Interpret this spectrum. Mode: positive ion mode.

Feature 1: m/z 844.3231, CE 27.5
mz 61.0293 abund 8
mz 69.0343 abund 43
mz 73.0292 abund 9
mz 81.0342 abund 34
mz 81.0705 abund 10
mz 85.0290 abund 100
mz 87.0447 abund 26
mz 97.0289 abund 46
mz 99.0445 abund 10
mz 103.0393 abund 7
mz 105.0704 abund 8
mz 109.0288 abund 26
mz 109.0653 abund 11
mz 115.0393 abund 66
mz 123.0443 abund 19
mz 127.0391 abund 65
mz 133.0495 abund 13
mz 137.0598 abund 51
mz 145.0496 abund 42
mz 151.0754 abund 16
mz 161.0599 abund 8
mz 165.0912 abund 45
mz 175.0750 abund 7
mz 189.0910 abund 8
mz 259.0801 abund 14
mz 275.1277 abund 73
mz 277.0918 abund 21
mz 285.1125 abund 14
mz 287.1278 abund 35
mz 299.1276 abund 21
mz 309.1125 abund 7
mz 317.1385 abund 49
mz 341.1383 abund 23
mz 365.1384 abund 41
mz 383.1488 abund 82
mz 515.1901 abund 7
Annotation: Tentative composition C38H54NO20+.
Peak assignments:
515.1901 C27H31O10+
383.1488 C22H23O6+
365.1384 C22H21O5+
341.1383 C20H21O5+
317.1385 C18H21O5+
309.1125 C19H17O4+
299.1276 C18H19O4+
287.1278 C17H19O4+
285.1125 C17H17O4+
277.0918 C11H17O8+
275.1277 C16H19O4+
189.0910 C12H13O2+
175.0750 C11H11O2+
165.0912 C10H13O2+
161.0599 C10H9O2+
151.0754 C9H11O2+
145.0496 C6H9O4+
137.0598 C8H9O2+
133.0495 C5H9O4+
127.0391 C6H7O3+
123.0443 C7H7O2+
115.0393 C5H7O3+
109.0653 C7H9O+
109.0288 C6H5O2+
105.0704 C8H9+
103.0393 C4H7O3+
99.0445 C5H7O2+
97.0289 C5H5O2+
87.0447 C4H7O2+
85.0290 C4H5O2+
81.0705 C6H9+
81.0342 C5H5O+
73.0292 C3H5O2+
69.0343 C4H5O+
61.0293 C2H5O2+

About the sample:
Source given for the study: Stemona japonica
Instrument: Q Exactive
Dataset: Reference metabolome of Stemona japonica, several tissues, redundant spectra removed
